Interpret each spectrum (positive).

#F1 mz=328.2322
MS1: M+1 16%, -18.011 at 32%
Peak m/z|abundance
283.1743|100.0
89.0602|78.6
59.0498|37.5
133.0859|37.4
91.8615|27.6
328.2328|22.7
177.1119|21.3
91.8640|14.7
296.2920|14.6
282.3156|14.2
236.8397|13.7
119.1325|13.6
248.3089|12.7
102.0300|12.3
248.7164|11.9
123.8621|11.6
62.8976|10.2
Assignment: Ion formula probably C14H34NO7+. The call may need more than this one scan. Estimated probability 0.80. Eluted at 2.7 min. Collision energy 35.
Chance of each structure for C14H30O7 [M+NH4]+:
CCC(CO)(CO)COCCOCCOCCOCCO 0.30
something else 0.70
Assigned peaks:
59.0498 = C3H7O+
89.0602 = C4H9O2+
133.0859 = C6H13O3+
177.1119 = C8H17O4+
283.1743 = C12H27O7+
328.2328 = precursor

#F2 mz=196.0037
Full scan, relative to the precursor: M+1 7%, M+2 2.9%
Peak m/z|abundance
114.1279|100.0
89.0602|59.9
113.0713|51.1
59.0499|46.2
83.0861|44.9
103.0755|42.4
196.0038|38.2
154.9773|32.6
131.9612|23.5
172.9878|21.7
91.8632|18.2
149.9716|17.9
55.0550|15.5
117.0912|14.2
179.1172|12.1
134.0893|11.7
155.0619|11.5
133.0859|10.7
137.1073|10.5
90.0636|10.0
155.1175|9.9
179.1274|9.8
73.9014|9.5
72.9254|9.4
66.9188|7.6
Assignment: Likely inorganic or metal-containing ion. This scan alone may not settle the call. Estimated probability 0.78. Eluted at 2.7 min. Collision energy 35.

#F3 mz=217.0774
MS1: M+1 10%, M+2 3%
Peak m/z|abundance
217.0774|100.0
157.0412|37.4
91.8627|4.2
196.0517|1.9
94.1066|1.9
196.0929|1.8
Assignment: Ion formula probably C13H14OP+. This scan alone may not settle the call. Eluted at 2.7 min. Collision energy 35.

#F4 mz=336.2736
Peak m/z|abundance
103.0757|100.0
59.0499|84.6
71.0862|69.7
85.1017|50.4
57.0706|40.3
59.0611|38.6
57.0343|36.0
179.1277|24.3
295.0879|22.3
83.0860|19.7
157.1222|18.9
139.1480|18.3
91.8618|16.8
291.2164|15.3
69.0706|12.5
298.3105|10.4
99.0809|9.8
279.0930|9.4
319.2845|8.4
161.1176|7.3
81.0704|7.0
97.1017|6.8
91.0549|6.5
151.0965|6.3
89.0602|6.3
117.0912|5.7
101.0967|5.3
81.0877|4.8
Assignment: Ion formula probably C17H38NO5+. Estimated probability 0.88. The spectrum may be mixed. Eluted at 2.8 min. Collision energy 35.
Assigned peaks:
57.0343 = C3H5O+
57.0706 = C4H9+
59.0499 = C3H7O+
69.0706 = C5H9+
71.0862 = C5H11+
81.0704 = C6H9+
83.0860 = C6H11+
85.1017 = C6H13+
91.0549 = C7H7+
97.1017 = C7H13+
99.0809 = C6H11O+
101.0967 = C6H13O+
103.0757 = C5H11O2+
117.0912 = C6H13O2+
139.1480 = C10H19+
151.0965 = C6H15O4+
157.1222 = C9H17O2+
161.1176 = C8H17O3+
179.1277 = C8H19O4+
291.2164 = C15H31O5+

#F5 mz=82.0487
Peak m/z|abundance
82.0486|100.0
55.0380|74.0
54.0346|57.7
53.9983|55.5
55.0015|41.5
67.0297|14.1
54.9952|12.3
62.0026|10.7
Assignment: Losses from the precursor: HCN to 55.0380. The spectrum may be mixed. Eluted at 2.8 min. Collision energy 35.

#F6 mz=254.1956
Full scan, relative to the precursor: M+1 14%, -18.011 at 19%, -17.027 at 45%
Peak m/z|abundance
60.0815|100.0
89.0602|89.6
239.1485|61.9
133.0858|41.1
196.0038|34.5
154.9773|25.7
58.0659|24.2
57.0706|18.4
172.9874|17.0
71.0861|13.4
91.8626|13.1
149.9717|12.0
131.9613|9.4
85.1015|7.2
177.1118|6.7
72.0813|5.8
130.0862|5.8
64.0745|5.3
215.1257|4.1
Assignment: By mass alone: 85.1015 C6H13+, 72.0813 C4H10N+, 71.0861 C5H11+, 60.0815 C3H10N+, 58.0659 C3H8N+, 57.0706 C4H9+. Eluted at 2.9 min. Collision energy 35.

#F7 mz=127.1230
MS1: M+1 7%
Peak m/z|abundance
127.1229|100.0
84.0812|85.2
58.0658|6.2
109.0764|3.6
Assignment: Likely formula C7H14N2 ([M+H]+, ion C7H15N2+). Estimated probability 0.71. Eluted at 2.9 min. Collision energy 35.
Assigned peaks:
58.0658 = C3H8N+
84.0812 = C5H10N+
127.1229 = precursor

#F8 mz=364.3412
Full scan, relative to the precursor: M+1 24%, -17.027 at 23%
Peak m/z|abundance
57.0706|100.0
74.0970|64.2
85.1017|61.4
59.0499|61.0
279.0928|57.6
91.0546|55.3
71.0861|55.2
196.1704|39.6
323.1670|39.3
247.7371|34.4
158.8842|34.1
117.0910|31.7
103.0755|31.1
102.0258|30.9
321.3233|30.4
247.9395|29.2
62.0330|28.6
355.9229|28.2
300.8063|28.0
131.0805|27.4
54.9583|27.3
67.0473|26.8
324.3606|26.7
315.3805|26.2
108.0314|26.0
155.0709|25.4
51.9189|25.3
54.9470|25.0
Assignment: Ion formula probably C20H46NO4+. This scan alone may not settle the call. Some main peaks are unassigned, so the spectrum may be mixed. Eluted at 2.9 min. Collision energy 35.

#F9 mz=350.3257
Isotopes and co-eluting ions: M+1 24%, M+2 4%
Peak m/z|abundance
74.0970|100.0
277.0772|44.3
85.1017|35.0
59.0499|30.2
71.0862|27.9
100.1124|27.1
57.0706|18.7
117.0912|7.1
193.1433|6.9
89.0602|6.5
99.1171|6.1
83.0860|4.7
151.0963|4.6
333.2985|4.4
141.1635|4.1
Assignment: Ion formula probably C19H44NO4+. Estimated probability 0.81. Eluted at 3.0 min. Collision energy 35.
Assigned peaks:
57.0706 = C4H9+
59.0499 = C3H7O+
71.0862 = C5H11+
83.0860 = C6H11+
85.1017 = C6H13+
99.1171 = C7H15+
117.0912 = C6H13O2+
141.1635 = C10H21+
151.0963 = C6H15O4+
193.1433 = C9H21O4+
333.2985 = C19H41O4+

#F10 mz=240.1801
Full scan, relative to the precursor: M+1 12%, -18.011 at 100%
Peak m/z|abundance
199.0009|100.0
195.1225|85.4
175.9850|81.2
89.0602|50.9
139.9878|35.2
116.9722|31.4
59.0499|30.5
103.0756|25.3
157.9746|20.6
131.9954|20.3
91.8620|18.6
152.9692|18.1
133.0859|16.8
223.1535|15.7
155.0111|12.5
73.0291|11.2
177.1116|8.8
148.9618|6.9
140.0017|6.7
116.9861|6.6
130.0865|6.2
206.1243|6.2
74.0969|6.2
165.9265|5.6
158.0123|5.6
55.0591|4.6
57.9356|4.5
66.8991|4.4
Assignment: Likely formula C10H22O5 ([M+NH4]+, ion C10H26NO5+). Some main peaks are unassigned, so the spectrum may be mixed. Eluted at 3.1 min. Collision energy 35.

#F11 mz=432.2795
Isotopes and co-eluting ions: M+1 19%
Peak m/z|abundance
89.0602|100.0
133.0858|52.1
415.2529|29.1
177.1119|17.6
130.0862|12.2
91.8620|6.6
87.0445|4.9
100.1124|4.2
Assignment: [M+NH4]+ of C18H38O10, probably Nonaethylene glycol, OCCOCCOCCOCCOCCOCCOCCOCCOCCO. Estimated probability 0.86. Eluted at 3.1 min. Collision energy 35.
Chance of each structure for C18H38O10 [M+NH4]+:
Nonaethylene glycol, OCCOCCOCCOCCOCCOCCOCCOCCOCCO 0.86
something else 0.14
Assigned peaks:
87.0445 = C4H7O2+
89.0602 = C4H9O2+
133.0858 = C6H13O3+
177.1119 = C8H17O4+
415.2529 = C18H39O10+

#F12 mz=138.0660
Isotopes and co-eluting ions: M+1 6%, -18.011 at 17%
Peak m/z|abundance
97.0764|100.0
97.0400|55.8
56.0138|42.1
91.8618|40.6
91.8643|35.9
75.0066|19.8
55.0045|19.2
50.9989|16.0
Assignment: Ion formula probably C6H8N3O+. The call may need more than this one scan. Eluted at 3.1 min. Collision energy 35.

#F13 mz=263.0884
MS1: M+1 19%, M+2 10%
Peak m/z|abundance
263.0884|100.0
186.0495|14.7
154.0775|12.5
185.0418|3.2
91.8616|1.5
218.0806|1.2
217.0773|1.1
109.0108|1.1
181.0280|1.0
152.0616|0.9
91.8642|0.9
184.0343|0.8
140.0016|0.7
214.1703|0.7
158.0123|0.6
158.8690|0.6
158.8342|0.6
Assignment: [M]+ of C18H15S; a weak lead is triphenylsulfonium, c1ccc([S+](c2ccccc2)c2ccccc2)cc1 or something close to it. Estimated probability 0.51. Eluted at 3.1 min. Collision energy 35.
Chance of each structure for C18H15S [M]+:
triphenylsulfonium, c1ccc([S+](c2ccccc2)c2ccccc2)cc1 0.48
something else 0.52
Assigned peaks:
109.0108 = C6H5S+
154.0775 = C12H10+•
185.0418 = C12H9S+
186.0495 = C12H10S+•
263.0884 = precursor

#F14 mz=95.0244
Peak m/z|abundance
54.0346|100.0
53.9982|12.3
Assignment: Ion formula probably C4H3N2O+. Possibly formed in the source. Some main peaks are unassigned, so the spectrum may be mixed. The spectrum may be mixed. Eluted at 3.1 min. Collision energy 35.

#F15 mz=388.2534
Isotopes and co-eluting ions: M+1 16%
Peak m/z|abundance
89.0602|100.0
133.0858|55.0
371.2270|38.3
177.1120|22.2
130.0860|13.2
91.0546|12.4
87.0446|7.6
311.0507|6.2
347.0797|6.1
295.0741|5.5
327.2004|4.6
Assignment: [M+NH4]+ of C16H34O9, probably Octaethylene glycol, OCCOCCOCCOCCOCCOCCOCCOCCO. Class: Organooxygen compounds. Estimated probability 0.88. Eluted at 3.1 min. Collision energy 35.
Chance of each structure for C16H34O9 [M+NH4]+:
Octaethylene glycol, OCCOCCOCCOCCOCCOCCOCCOCCO 0.88
something else 0.12
Assigned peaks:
87.0446 = C4H7O2+
89.0602 = C4H9O2+
91.0546 = C7H7+
133.0858 = C6H13O3+
177.1120 = C8H17O4+
327.2004 = C14H31O8+
371.2270 = C16H35O9+

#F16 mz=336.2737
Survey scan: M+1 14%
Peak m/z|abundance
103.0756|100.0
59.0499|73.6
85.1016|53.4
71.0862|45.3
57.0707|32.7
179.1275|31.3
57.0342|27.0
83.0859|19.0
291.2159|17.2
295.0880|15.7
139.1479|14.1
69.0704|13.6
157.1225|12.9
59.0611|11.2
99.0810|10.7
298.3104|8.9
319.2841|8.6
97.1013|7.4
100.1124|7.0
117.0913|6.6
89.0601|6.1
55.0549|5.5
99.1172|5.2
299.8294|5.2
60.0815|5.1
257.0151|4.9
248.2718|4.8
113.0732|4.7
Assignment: Ion formula probably C17H38NO5+. Estimated probability 0.88. Eluted at 3.2 min. Collision energy 35.
Assigned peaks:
55.0549 = C4H7+
57.0342 = C3H5O+
57.0707 = C4H9+
59.0499 = C3H7O+
69.0704 = C5H9+
71.0862 = C5H11+
83.0859 = C6H11+
85.1016 = C6H13+
97.1013 = C7H13+
99.0810 = C6H11O+
99.1172 = C7H15+
103.0756 = C5H11O2+
117.0913 = C6H13O2+
139.1479 = C10H19+
157.1225 = C9H17O2+
179.1275 = C8H19O4+
291.2159 = C15H31O5+

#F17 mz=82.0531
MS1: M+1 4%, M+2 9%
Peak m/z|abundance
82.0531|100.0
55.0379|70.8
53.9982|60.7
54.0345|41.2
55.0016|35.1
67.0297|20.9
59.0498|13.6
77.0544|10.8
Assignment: By mass alone: 67.0297 C3H3N2+, 54.0345 C3H4N+. Eluted at 3.2 min. Collision energy 35.

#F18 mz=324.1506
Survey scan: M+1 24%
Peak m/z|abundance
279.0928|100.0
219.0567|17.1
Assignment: Ion formula probably C20H23NOP+. Estimated probability 0.59. Eluted at 3.2 min. Collision energy 35.
Assigned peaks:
279.0928 = C18H16OP+

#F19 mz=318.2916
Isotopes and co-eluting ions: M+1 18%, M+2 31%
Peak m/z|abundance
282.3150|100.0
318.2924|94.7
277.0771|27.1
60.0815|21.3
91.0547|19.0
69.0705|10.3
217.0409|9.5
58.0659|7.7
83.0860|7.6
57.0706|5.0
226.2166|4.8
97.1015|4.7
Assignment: Ranked ion formulas (unconfirmed): C19H41ClN+ 0.20. Losses from the precursor: HCl to 282.3150. By mass alone: 91.0547 C7H7+, 83.0860 C6H11+, 69.0705 C5H9+, 60.0815 C3H10N+, 58.0659 C3H8N+. Possible markers: 91.0547 (benzyl or tropylium). Eluted at 3.2 min. Collision energy 35.

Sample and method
Instrument: Thermo Q Exactive Orbitrap
This injection: run type: blank
Title: Metabolomic analysis of Axon Regeneration in Xenopus laevis Retina
